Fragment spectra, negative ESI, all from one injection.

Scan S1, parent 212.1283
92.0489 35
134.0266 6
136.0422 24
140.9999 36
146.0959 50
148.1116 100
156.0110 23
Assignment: Precursor loses CH2O2 + H2O to 148.1116. No formula scored well. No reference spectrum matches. The spectrum may be mixed. tR 268 s. Collision energy 30.

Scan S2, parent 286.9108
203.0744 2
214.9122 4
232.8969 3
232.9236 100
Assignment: Reads as metal adduct ion. (p = 0.62). tR 265 s. Collision energy 30.

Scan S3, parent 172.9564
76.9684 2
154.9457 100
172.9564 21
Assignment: Ion formula probably C7H3Cl2O-. Possibly formed in the source. (p = 0.83). tR 261 s. Collision energy 30.

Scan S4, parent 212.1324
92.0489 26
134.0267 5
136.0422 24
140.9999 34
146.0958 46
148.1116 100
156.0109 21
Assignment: No formula scored well. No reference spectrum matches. The spectrum may be mixed. tR 267 s. Collision energy 30.

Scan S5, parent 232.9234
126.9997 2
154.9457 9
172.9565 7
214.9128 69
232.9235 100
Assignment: Reads as inorganic or metal-containing ion. (p = 0.80). tR 261 s. Collision energy 30.

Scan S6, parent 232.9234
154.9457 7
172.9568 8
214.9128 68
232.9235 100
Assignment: Reads as inorganic or metal-containing ion. (p = 0.80). tR 266 s. Collision energy 30.

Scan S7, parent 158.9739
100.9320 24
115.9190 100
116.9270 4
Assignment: Reads as inorganic or metal-containing ion. (p = 0.80). tR 264 s. Collision energy 30.

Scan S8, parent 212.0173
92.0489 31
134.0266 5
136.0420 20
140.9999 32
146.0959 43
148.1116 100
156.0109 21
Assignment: No formula scored well. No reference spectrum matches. The spectrum may be mixed. tR 268 s. Collision energy 30.

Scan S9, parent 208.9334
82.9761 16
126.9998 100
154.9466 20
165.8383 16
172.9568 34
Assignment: Reads as inorganic or metal-containing ion. (p = 0.65). tR 267 s. Collision energy 30.

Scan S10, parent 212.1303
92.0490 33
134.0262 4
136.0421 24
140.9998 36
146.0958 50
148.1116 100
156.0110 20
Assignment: No formula scored well. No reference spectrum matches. The spectrum may be mixed. tR 262 s. Collision energy 30.

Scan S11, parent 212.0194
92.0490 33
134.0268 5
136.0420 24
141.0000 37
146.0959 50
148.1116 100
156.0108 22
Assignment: No formula scored well. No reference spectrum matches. The spectrum may be mixed. tR 264 s. Collision energy 30.

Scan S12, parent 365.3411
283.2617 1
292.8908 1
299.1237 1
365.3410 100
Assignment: The ion is C24H45O2-. tR 265 s. Collision energy 30.

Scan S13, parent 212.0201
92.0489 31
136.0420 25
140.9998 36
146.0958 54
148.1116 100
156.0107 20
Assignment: No formula scored well. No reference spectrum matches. The spectrum may be mixed. tR 261 s. Collision energy 30.

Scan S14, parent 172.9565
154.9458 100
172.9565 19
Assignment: Ion formula probably C7H3Cl2O-. Possibly formed in the source. (p = 0.83). tR 268 s. Collision energy 30.

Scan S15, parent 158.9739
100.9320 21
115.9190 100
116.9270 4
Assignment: Reads as inorganic or metal-containing ion. (p = 0.80). tR 266 s. Collision energy 30.

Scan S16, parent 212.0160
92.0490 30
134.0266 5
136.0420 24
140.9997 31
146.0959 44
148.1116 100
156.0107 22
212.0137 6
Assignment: No formula scored well. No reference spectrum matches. The spectrum may be mixed. tR 264 s. Collision energy 30.

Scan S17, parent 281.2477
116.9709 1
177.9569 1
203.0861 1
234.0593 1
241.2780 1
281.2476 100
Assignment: Ion formula probably C18H33O2-. tR 268 s. Collision energy 30.

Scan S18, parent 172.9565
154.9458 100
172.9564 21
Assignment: Ion formula probably C7H3Cl2O-. Possibly formed in the source. (p = 0.83). tR 266 s. Collision energy 30.

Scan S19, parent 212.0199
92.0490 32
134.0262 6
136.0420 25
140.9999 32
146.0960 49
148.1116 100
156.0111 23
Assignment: No formula scored well. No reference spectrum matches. The spectrum may be mixed. tR 266 s. Collision energy 30.

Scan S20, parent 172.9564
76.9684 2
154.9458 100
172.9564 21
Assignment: Ion formula probably C7H3Cl2O-. Possibly formed in the source. (p = 0.83). tR 263 s. Collision energy 30.

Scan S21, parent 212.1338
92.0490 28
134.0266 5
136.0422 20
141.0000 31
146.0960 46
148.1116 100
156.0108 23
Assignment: No formula scored well. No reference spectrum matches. The spectrum may be mixed. tR 265 s. Collision energy 30.

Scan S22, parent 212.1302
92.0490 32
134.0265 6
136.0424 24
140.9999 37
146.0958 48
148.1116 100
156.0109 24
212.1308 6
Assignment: No formula scored well. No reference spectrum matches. The spectrum may be mixed. tR 266 s. Collision energy 30.

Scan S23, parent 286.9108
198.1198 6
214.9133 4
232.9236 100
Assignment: Reads as inorganic or metal-containing ion. A better scan would help confirm this. (p = 0.78). tR 267 s. Collision energy 30.

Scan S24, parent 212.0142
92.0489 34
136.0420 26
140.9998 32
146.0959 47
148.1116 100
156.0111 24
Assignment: No formula scored well. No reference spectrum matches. The spectrum may be mixed. tR 267 s. Collision energy 30.

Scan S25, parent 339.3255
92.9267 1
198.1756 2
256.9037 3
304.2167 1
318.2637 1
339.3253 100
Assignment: Ion formula probably C22H43O2-. tR 268 s. Collision energy 30.

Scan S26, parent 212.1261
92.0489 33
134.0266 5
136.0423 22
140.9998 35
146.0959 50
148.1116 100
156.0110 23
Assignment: No formula scored well. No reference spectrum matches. The spectrum may be mixed. tR 268 s. Collision energy 30.

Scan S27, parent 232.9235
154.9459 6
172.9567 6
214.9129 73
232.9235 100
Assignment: Reads as inorganic or metal-containing ion. (p = 0.80). tR 263 s. Collision energy 30.

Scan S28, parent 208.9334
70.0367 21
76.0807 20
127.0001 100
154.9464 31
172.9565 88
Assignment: Ion formula probably C7H4Cl3O-. A better scan would help confirm this. tR 264 s. Collision energy 30.

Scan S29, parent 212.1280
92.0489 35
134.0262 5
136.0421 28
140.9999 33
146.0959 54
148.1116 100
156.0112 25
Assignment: Precursor loses CH2O2 + H2O to 148.1116. Ranked ion formulas (unconfirmed): C11H18NO3-, score 0.74. The first would be C11H19NO3 as [M-H]-. Assuming C11H18NO3-: main product ions: 148.1116 C10H14N-, 146.0959 C10H12N-, 92.0489 C6H6N-. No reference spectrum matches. The spectrum may be mixed. tR 264 s. Collision energy 30.

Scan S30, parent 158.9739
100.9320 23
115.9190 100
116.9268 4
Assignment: Reads as inorganic or metal-containing ion. (p = 0.80). tR 261 s. Collision energy 30.

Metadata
Species: Homo sapiens
Instrument: Thermo Q Exactive Plus Orbitrap
This injection: time: time point 13; method: CSH, negative mode; material: jejunum lumen supernatant; factor: Time point 13
Data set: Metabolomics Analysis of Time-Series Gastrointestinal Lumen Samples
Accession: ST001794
